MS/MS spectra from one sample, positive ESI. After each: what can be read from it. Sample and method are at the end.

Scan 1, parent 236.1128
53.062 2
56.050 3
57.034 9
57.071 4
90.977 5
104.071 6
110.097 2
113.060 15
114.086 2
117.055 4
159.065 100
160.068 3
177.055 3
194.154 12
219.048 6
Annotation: Likely triacetin, CC(=O)OCC(COC(C)=O)OC(C)=O or a close isomer (C9H14O6, [M+NH4]+). (p = 0.83). Elutes at 0.1 min.
Structure candidates for C9H14O6 [M+NH4]+, most likely first: triacetin, CC(=O)OCC(COC(C)=O)OC(C)=O (0.42); 1,1-diacetyloxypropan-2-yl acetate, CC(=O)OC(C)C(OC(C)=O)OC(C)=O (0.04); something else (0.54)

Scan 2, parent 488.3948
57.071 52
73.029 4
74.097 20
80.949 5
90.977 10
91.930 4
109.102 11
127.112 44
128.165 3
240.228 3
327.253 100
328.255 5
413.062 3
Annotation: Best ion formula, uncertain: C27H54NO6+. Elutes at 0.2 min.

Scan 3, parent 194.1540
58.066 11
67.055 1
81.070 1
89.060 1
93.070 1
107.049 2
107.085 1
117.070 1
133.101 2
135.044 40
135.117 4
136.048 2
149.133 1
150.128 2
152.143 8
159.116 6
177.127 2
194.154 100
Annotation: Mass differences fit H2O + NH3 to 159.116, C2H2O to 152.143. Ion C12H20NO+, likely [M+H]+ of C12H19NO; structure open. Elutes at 0.3 min.

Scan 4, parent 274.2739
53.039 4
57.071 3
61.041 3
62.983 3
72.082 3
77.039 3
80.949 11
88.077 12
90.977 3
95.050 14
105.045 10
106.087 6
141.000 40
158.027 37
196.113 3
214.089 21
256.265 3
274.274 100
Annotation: Composition C16H36NO2+; not identified further. Elutes at 0.3 min.

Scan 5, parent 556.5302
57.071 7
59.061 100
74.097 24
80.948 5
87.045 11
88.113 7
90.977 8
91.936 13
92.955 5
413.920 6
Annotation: Low-mass fragments fit 88.113 C5H14N+, 87.045 C4H7O2+, 74.097 C4H12N+, 59.061 C2H7N2+, 57.071 C4H9+. Formula: undetermined. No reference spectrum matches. Elutes at 0.4 min.

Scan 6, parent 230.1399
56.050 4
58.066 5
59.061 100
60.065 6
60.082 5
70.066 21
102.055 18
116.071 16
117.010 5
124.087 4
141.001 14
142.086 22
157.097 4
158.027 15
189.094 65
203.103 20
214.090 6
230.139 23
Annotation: Best ion formula, uncertain: C11H20NO4+. A better scan would help confirm this. Much of the strong signal is not assigned to this ion. Elutes at 0.6 min.

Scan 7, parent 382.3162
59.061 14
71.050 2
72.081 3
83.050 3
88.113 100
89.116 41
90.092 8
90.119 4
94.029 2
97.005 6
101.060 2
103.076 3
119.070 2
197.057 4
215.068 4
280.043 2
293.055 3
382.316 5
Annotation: Low-mass fragments fit 90.092 C4H12NO+, 88.113 C5H14N+, 59.061 C2H7N2+. Formula: undetermined. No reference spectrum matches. Elutes at 0.6 min.

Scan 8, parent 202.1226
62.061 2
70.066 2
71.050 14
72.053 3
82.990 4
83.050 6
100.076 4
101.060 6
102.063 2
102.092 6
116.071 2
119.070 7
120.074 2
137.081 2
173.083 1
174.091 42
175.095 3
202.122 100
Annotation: Mass differences fit C2H4 to 174.091. Best ion formula, uncertain: C13H16NO+. (p = 0.61). Elutes at 0.6 min.
Structure candidates for C13H15NO [M+H]+, most likely first: 6-ethoxy-2,4-dimethylquinoline, CCOc1ccc2nc(C)cc(C)c2c1 (0.33); something else (0.67)

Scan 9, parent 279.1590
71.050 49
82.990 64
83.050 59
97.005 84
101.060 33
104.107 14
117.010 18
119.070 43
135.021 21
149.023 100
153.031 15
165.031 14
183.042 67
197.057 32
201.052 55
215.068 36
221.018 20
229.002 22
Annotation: Tentatively Dibutyl phthalate, CCCCOC(=O)c1ccccc1C(=O)OCCCC or a related isomer (C16H22O4, [M+H]+). Much of the strong signal is not assigned to this ion. Elutes at 0.6 min.

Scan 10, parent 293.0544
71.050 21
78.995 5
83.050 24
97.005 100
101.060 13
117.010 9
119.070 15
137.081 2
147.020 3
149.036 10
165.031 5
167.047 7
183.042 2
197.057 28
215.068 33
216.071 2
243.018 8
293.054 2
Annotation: Ion C7H19O8P2+, likely [M+H]+ of C7H18O8P2; structure open. Likely class: Organic phosphonic acids and derivatives. A better scan would help confirm this. (p = 0.87). Elutes at 0.6 min.
Structure candidates for C7H18O8P2 [M+H]+, most likely first: CP(=O)(O)OCC(CO)(CO)COP(C)(=O)O (0.37); something else (0.63)

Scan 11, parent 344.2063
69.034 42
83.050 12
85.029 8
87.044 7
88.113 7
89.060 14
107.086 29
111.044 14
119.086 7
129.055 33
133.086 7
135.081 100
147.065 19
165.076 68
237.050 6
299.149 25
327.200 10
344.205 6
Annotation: Mass differences fit C2H7N to 299.149. Best ion formula, uncertain: C17H30NO6+. (p = 0.64). Elutes at 0.6 min.

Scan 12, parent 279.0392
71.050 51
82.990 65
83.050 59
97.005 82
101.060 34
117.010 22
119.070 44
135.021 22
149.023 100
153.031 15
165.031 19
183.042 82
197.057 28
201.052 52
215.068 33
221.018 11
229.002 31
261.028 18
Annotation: Best ion formula, uncertain: C8H17KO6P+. This ion alone may not settle the call. (p = 0.87). Elutes at 0.6 min.

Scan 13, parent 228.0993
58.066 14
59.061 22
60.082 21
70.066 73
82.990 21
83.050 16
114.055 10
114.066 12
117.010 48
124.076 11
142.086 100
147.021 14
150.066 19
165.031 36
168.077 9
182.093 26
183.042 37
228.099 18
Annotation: Mass differences fit C2H7N to 183.042. Ion C9H14N3O4+, likely [M+H]+ of C9H13N3O4; structure open. (p = 0.82). Elutes at 0.7 min.

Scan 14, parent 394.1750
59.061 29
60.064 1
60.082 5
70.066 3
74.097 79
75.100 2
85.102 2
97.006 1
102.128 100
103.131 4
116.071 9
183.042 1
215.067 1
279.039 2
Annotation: Low-mass fragments fit 116.071 C5H10NO2+, 102.128 C6H16N+, 74.097 C4H12N+, 59.061 C2H7N2+. Formula: undetermined. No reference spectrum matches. Elutes at 0.7 min.

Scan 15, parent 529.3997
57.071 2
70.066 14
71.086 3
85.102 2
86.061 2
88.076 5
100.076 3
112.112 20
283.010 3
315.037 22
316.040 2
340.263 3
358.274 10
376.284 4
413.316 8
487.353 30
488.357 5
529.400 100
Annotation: Mass differences fit C3H6 to 487.353. Ion C32H53N2O4+, likely [M]+ of C32H53N2O4; structure open. Likely class: Steroids and steroid derivatives. (p = 0.93). Elutes at 0.7 min.
Structure candidates, most likely first: Rocuronium, C=CC[N+]1(C2CC3C4CCC5CC(O)C(N6CCOCC6)CC5(C)C4CCC3(C)C2OC(C)=O)CCCC1 as [M]+ (0.30); C=CC[N+]1(C2CC3C4CCC5CC(OC(C)=O)C(N6CCOCC6)CC5(C)C4CCC3(C)C2O)CCCC1 as [M]+ (0.27); C=CC[N+]1(C2(N3CCOCC3)CC3(C)C(CCC4C3CCC3(C)C(OC(C)=O)CCC43)CC2O)CCCC1 as [M]+ (0.05); C=CCC1CCCN1C1CC2C3CCC4CC(O)C(N5CCOCC5)CC4(C)C3CCC2(C)C1OC(C)=O as [M+H]+ (0.04); something else (0.34)

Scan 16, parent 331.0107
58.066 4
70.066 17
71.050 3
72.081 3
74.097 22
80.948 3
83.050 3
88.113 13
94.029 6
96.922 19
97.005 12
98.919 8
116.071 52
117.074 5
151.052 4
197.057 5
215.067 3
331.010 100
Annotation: Low-mass fragments fit 116.071 C5H10NO2+, 88.113 C5H14N+, 83.050 C5H7O+, 74.097 C4H12N+, 72.081 C4H10N+, 71.050 C4H7O+, 70.066 C4H8N+, 58.066 C3H8N+. Formula: undetermined. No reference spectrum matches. Elutes at 0.7 min.

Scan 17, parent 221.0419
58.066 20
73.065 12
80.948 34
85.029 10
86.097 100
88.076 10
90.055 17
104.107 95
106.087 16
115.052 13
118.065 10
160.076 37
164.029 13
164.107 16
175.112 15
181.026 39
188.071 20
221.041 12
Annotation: Low-mass fragments fit 90.055 C3H8NO2+, 85.029 C4H5O2+. Formula: undetermined. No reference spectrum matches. Elutes at 0.7 min.

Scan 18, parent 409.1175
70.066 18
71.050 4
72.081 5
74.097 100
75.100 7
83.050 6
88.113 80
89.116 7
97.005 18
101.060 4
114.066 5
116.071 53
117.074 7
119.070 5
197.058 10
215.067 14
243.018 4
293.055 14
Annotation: Low-mass fragments fit 116.071 C5H10NO2+, 88.113 C5H14N+, 74.097 C4H12N+, 72.081 C4H10N+, 70.066 C4H8N+. Ranked ion formulas (unconfirmed): C17H21N4O6S+, score 0.15. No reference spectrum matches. Elutes at 0.7 min.

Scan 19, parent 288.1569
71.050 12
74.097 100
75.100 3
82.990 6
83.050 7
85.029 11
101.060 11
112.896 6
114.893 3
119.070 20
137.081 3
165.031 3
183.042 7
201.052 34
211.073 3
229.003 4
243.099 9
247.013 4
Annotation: Low-mass fragments fit 119.070 C5H11O3+, 85.029 C4H5O2+, 83.050 C5H7O+, 74.097 C4H12N+, 71.050 C4H7O+. Formula: undetermined. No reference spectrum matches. Elutes at 0.7 min.

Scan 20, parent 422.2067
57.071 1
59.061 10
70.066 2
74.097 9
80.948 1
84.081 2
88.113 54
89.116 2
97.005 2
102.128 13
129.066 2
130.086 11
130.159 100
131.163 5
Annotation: Low-mass fragments fit 130.159 C8H20N+, 102.128 C6H16N+, 88.113 C5H14N+, 74.097 C4H12N+, 59.061 C2H7N2+. Ranked ion formulas (unconfirmed): C24H28N3O4+, score 0.70. If right, neutral C24H27N3O4, [M+H]+. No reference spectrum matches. Elutes at 0.7 min.

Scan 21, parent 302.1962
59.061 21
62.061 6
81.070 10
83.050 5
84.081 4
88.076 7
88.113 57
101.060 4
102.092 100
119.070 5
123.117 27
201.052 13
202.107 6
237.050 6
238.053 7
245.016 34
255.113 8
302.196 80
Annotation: Best ion formula, uncertain: C15H28NO5+. (p = 0.50). Elutes at 0.7 min.
Structure candidates for C15H27NO5 [M+H]+, most likely first: CC1(C)CC(OC(=O)CCC(=O)O)CC(C)(C)N1CCO (0.10); something else (0.90)

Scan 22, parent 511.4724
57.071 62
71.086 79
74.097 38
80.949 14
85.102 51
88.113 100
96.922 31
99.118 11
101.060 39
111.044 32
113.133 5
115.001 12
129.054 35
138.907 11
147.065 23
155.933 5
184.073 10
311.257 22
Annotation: Composition C32H63O4+; not identified further. Likely class: Fatty Acyls. (p = 0.98). Elutes at 0.7 min.

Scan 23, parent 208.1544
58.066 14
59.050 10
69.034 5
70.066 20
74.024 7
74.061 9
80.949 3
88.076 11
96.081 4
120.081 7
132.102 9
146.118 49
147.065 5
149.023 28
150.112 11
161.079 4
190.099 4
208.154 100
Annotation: Ion C9H22NO4+, likely [M+H]+ of C9H21NO4; structure open. (p = 0.80). Elutes at 0.7 min.

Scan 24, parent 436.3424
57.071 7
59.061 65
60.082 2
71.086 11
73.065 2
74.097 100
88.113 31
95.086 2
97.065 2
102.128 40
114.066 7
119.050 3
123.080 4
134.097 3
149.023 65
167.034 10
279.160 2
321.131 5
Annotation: Best ion formula, uncertain: C26H46NO4+. (p = 0.66). Elutes at 0.8 min.

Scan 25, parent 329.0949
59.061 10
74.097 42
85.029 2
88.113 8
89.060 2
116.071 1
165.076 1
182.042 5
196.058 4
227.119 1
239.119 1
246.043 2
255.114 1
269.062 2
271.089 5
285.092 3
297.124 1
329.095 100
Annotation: Ion C11H18N2NaO8+, likely [M+Na]+ of C11H18N2O8; structure open. Likely class: Carboxylic acids and derivatives. This ion alone may not settle the call. (p = 0.81). Elutes at 0.8 min.

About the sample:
Species: Homo sapiens
Sample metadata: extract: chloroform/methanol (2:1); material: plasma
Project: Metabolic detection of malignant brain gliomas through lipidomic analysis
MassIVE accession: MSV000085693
